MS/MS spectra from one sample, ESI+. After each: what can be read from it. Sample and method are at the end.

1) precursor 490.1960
strong (>30%): 310.130 [C15H20NO6+ (loss of C6H12O6)] 472.184 [C21H30NO11+ (loss of H2O)]
medium (5-30%): 120.079 132.082 166.087 [C9H12NO2+] 228.104 264.124 [C14H18NO4+] 268.081 [C12H14NO6+] 293.118 [C19H17O3+ (loss of C2H15NO9)] 311.134 327.214 472.136 473.188 490.190 [C21H32NO12+ (precursor)]
Best ion formula, uncertain: C21H32NO12+. This scan alone may not settle the call. (p = 0.80). Eluted at 106 s.

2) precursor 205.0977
strong (>30%): 188.071 [C11H10NO2+ (loss of NH3)]
medium (5-30%): 112.029 146.060 [C9H8NO+ (loss of C2H5NO)] 176.039 189.077 205.099 [C11H13N2O2+ (precursor)]
weak (<5%): 118.067 126.054 132.085 143.072 144.081 [C10H10N+ (loss of CH3NO2)] 159.060 171.061 188.033
Likely Tryptophan, NC(Cc1c[nH]c2ccccc12)C(=O)O (C11H12N2O2, [M+H]+). This scan alone may not settle the call. (p = 0.72). Eluted at 119 s.
Possible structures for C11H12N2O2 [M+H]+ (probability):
Tryptophan, NC(Cc1c[nH]c2ccccc12)C(=O)O (0.72)
none of these (0.28)

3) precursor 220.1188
strong (>30%): 184.096 [C9H14NO3+ (loss of 2 H2O)] 220.120 [C9H18NO5+ (precursor)]
medium (5-30%): 90.054 [C3H8NO2+ (loss of C6H10O3)] 98.023 [C4H4NO2+ (loss of C5H14O3)] 116.039 127.040 [C6H7O3+ (loss of C3H11NO2)] 133.009 142.085 147.118 177.102 184.044 197.086 200.945 202.106 [C9H16NO4+ (loss of H2O)]
Likely formula C9H17NO5 ([M+H]+, ion C9H18NO5+). This scan alone may not settle the call. (p = 0.85). Eluted at 143 s.
Possible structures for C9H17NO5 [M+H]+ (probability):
pantothenic acid, CC(C)(CO)C(O)C(=O)NCCC(=O)O (0.35)
none of these (0.65)

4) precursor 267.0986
strong (>30%): 120.046 [C7H6NO+ (loss of C5H9NO4)]
medium (5-30%): 110.062 121.048 131.001 151.038 156.034 177.011 183.963 192.998 195.017 [C8H5NO5+•] 210.997 220.051 249.221 267.099 [C12H15N2O5+ (precursor)]
[M+H]+ of C12H14N2O5; a weak lead is Aminobenzoyl-glutamate, Nc1ccc(C(=O)NC(CCC(=O)O)C(=O)O)cc1 or something close to it. (p = 0.60). Eluted at 96 s.
Possible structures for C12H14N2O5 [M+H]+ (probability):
Aminobenzoyl-glutamate, Nc1ccc(C(=O)NC(CCC(=O)O)C(=O)O)cc1 (0.39)
none of these (0.61)

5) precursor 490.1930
strong (>30%): 292.119 [C15H18NO5+ (loss of C6H14O7)] 310.128 [C15H20NO6+ (loss of C6H12O6)] 311.134 472.182 [C21H30NO11+ (loss of H2O)] 473.181
medium (5-30%): 120.079 137.068 178.081 198.091 [C13H12NO+] 264.124 [C14H18NO4+] 293.120 336.091 [C12H18NO10+ (loss of C9H14O2)] 426.185 472.134
Best ion formula, uncertain: C21H32NO12+. (p = 0.83). Eluted at 107 s.

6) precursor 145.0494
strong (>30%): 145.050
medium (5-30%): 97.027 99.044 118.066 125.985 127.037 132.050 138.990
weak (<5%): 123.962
Ion formula C6H9O4+; adduct and structure open. Eluted at 133 s.

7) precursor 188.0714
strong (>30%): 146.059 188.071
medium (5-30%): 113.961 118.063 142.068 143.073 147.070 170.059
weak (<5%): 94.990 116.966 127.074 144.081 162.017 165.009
Ion formula C11H10NO2+; adduct and structure open. Eluted at 132 s.

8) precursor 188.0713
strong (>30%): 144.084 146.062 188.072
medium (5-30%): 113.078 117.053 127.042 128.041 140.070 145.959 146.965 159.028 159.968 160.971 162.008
Ion formula C11H10NO2+; adduct and structure open. Eluted at 117 s.

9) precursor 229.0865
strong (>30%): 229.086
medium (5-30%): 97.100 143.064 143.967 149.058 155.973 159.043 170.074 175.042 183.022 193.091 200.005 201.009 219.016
Best ion formula, uncertain: C14H13O3+. This scan alone may not settle the call. Eluted at 126 s.

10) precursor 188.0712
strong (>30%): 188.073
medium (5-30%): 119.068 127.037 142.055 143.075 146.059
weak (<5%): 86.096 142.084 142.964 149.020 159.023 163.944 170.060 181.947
Precursor loses H2O to 170.060. Eluted at 128 s.

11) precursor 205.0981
strong (>30%): 188.071 [C11H10NO2+ (loss of NH3)]
medium (5-30%): 118.066 [C8H8N+ from *c1c[nH]c2ccccc12] 144.079 146.062 159.095 176.039 189.074 205.098 [C11H13N2O2+ (precursor)]
weak (<5%): 80.051 98.037 130.046 160.091 170.059 177.045
Likely Tryptophan, NC(Cc1c[nH]c2ccccc12)C(=O)O (C11H12N2O2, [M+H]+). This scan alone may not settle the call. (p = 0.72). Eluted at 122 s.
Possible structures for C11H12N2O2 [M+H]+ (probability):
Tryptophan, NC(Cc1c[nH]c2ccccc12)C(=O)O (0.72)
none of these (0.28)

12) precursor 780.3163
strong (>30%): 258.133 [C12H20NO5+] 276.146 [C12H22NO6+] 438.192 780.311 [C30H54NO22+ (precursor)]
medium (5-30%): 81.035 102.023 145.049 [C6H9O4+] 210.108 240.120 439.205 681.115 693.970 762.294 763.328
Best ion formula, uncertain: C30H54NO22+. This scan alone may not settle the call. (p = 0.64). Eluted at 114 s.

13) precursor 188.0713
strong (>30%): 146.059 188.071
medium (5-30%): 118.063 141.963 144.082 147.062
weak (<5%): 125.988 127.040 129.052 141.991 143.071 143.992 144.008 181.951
Ion formula C11H10NO2+; adduct and structure open. Eluted at 131 s.

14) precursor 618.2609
strong (>30%): 276.145 [C12H22NO6+] 600.250 [C24H42NO16+ (loss of H2O)] 618.268 [C24H44NO17+ (precursor)]
medium (5-30%): 144.098 145.051 [C6H9O4+] 230.142 258.136 [C12H20NO5+] 274.936 277.145 [C16H21O4+] 413.978 438.200 [C18H32NO11+ (loss of C6H12O6)] 475.998 540.010 601.253
Likely formula C24H43NO17 ([M+H]+, ion C24H44NO17+). (p = 0.84). Eluted at 96 s.

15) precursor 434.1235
strong (>30%): 308.093 434.123 [C16H24N3O9S+ (precursor)]
medium (5-30%): 77.022 116.037 [C7H4N2+•] 126.883 127.035 130.054 162.019 179.048 205.093 [C12H15NS+•] 289.032 [C9H9N2O9+ (loss of C7H15NS)] 305.093 396.193 398.478
Likely formula C16H23N3O9S ([M+H]+, ion C16H24N3O9S+). This scan alone may not settle the call. (p = 0.83). Eluted at 142 s.

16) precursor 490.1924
strong (>30%): 264.123 [C14H18NO4+] 310.130 [C15H20NO6+ (loss of C6H12O6)] 472.182 [C21H30NO11+ (loss of H2O)]
medium (5-30%): 120.078 143.063 145.049 [C6H9O4+] 166.085 178.090 197.019 292.115 293.125 [C12H21O8+ (loss of C9H11NO4)] 328.144 473.182 490.189 [C21H32NO12+ (precursor)]
Best ion formula, uncertain: C21H32NO12+. This scan alone may not settle the call. (p = 0.81). Eluted at 105 s.

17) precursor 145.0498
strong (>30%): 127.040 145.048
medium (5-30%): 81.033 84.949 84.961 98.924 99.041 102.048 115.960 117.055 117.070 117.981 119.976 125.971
Ion formula C6H9O4+; adduct and structure open. Eluted at 137 s.

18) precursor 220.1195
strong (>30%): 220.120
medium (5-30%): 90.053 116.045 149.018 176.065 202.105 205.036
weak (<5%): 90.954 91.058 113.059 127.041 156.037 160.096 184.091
Best ion formula, uncertain: C9H18NO5+. Eluted at 145 s.

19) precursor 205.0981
strong (>30%): 146.060 [C9H8NO+ (loss of C2H5NO)] 188.071 [C11H10NO2+ (loss of NH3)] 205.097 [C11H13N2O2+ (precursor)]
medium (5-30%): 143.071 144.081 [C10H10N+ (loss of CH3NO2)] 159.090 189.078 [C11H11NO2+•]
weak (<5%): 117.066 118.066 142.066 159.969 176.034 190.077 195.018
Likely Tryptophan, NC(Cc1c[nH]c2ccccc12)C(=O)O (C11H12N2O2, [M+H]+). Class: Indoles and derivatives. (p = 0.81). Eluted at 121 s.
Possible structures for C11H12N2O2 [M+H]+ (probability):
Tryptophan, NC(Cc1c[nH]c2ccccc12)C(=O)O (0.81)
none of these (0.19)

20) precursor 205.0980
strong (>30%): 188.072 [C11H10NO2+ (loss of NH3)] 205.098 [C11H13N2O2+ (precursor)]
medium (5-30%): 112.029 132.082 [C9H10N+ (loss of C2H3NO2)] 144.080 [C10H10N+ (loss of CH3NO2)] 146.061 [C9H8NO+ (loss of C2H5NO)] 158.053 170.062 176.035 189.075
weak (<5%): 117.059 118.065 [C8H8N+ (loss of C3H5NO2)] 159.092 160.102
Tentatively Tryptophan, NC(Cc1c[nH]c2ccccc12)C(=O)O (C11H12N2O2, [M+H]+). This scan alone may not settle the call. (p = 0.70). Eluted at 120 s.
Possible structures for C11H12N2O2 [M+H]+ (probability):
Tryptophan, NC(Cc1c[nH]c2ccccc12)C(=O)O (0.70)
none of these (0.30)

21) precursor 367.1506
strong (>30%): 229.098 [C13H13N2O2+ (loss of C4H10O5)] 349.139 [C17H21N2O6+ (loss of H2O)] 367.153 [C17H23N2O7+ (precursor)]
medium (5-30%): 118.065 [C8H8N+] 130.062 146.061 [C9H8NO+] 156.082 [C11H10N+] 188.069 218.065 [C8H12NO6+ (loss of C9H11NO)] 276.124 [C15H18NO4+ (loss of C2H5NO3)] 303.142 331.124 332.112 [C17H18NO6+ (loss of H2O + NH3)] 350.150 [C17H22N2O6+•]
[M+H]+ of C17H22N2O7; probably 1-beta-D-Glucopyranosyl-L-tryptophan, NC(Cc1cn(C2OC(CO)C(O)C(O)C2O)c2ccccc12)C(=O)O or a near isomer. This scan alone may not settle the call. (p = 0.71). Eluted at 146 s.
Possible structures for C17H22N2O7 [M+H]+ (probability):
1-beta-D-Glucopyranosyl-L-tryptophan, NC(Cc1cn(C2OC(CO)C(O)C(O)C2O)c2ccccc12)C(=O)O (0.10)
Tryptophan 2-C-mannoside, NC(Cc1c(C2OC(CO)C(O)C(O)C2O)[nH]c2ccccc12)C(=O)O (0.09)
none of these (0.81)

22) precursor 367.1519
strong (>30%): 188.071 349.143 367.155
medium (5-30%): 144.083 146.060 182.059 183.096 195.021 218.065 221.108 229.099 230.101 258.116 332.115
Precursor loses H2O to 349.143, H2O + NH3 to 332.115. Eluted at 129 s.

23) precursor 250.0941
strong (>30%): 136.062 [C5H6N5+ (loss of C5H6O3)] 250.093 [C10H12N5O3+ (precursor)]
weak (<5%): 119.037 137.059 168.109 182.994 204.102 205.970 221.002 225.986 232.085
Likely formula C10H11N5O3 ([M+H]+, ion C10H12N5O3+). (p = 0.83). Eluted at 98 s.
Possible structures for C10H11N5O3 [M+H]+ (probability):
Nc1ncnc2c1ncn2C1OC(CO)C=C1O (0.10)
Nc1ncnc2c1ncn2C1C=C(O)C(CO)O1 (in silico) (0.06)
Nc1ncnc2c1ncn2C1OC(CO)C2OC21 (0.03)
none of these (0.81)

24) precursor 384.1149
strong (>30%): 162.079 [C7H8N5+] 252.075 384.119 [C14H18N5O8+ (precursor)]
medium (5-30%): 115.034 136.060 [C4H10NO4+] 188.057 [C8H6N5O+ (loss of C6H12O7)] 189.059 192.054 [C9H8N2O3+•] 252.025 [C9H6N3O6+ (loss of C5H12N2O2)] 253.077 280.027 304.027 353.079 382.203
[M+H]+ of C14H17N5O8; probably S-N6-succinyladenosine, O=C(O)CC(Nc1ncnc2c1ncn2C1OC(CO)C(O)C1O)C(=O)O or a near isomer. (p = 0.75). Eluted at 143 s.
Possible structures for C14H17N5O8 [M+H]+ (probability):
S-N6-succinyladenosine, O=C(O)CC(Nc1ncnc2c1ncn2C1OC(CO)C(O)C1O)C(=O)O (0.43)
none of these (0.57)

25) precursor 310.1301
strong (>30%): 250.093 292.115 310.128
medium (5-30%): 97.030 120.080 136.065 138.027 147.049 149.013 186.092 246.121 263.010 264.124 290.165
Precursor loses CH2O2 to 264.124. By mass alone: 97.030 C5H5O2+. Eluted at 115 s.

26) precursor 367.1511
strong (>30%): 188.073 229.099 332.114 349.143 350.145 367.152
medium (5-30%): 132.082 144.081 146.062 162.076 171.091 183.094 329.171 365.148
Ion formula C17H23N2O7+; adduct and structure open. This scan alone may not settle the call. Eluted at 145 s.

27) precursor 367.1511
strong (>30%): 188.073 349.143 [C17H21N2O6+ (loss of H2O)] 367.150
medium (5-30%): 144.082 146.061 [C9H8NO+] 149.027 170.054 184.073 [C9H12O4+•] 218.057 [C12H10O4+•] 314.107 331.135 333.134 350.133 365.145
Ion formula C17H23N2O7+; adduct and structure open. This scan alone may not settle the call. (p = 0.94). Eluted at 127 s.

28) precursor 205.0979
strong (>30%): 188.072 [C11H10NO2+ (loss of NH3)] 205.097 [C11H13N2O2+ (precursor)]
medium (5-30%): 115.040 130.056 144.081 [C10H10N+ (loss of CH3NO2)] 146.059 [C9H8NO+ (loss of C2H5NO)] 159.094 170.059 176.039 189.078
weak (<5%): 112.029 121.033 131.973 179.029
Likely formula C11H12N2O2 ([M+H]+, ion C11H13N2O2+). (p = 0.88). Eluted at 113 s.
Possible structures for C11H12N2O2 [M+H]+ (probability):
2-(1H-indol-3-ylmethylamino)acetic acid, O=C(O)CNCc1c[nH]c2ccccc12 (0.08)
Tryptophan, NC(Cc1c[nH]c2ccccc12)C(=O)O (0.05)
none of these (0.87)

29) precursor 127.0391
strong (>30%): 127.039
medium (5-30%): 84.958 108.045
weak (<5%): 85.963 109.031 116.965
Best ion formula, uncertain: C6H7O3+. Eluted at 97 s.

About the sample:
Source: Mus musculus
Acquired on: maXis
Treatment: poly I:C, no Streptococcus
Material: liver
Dataset: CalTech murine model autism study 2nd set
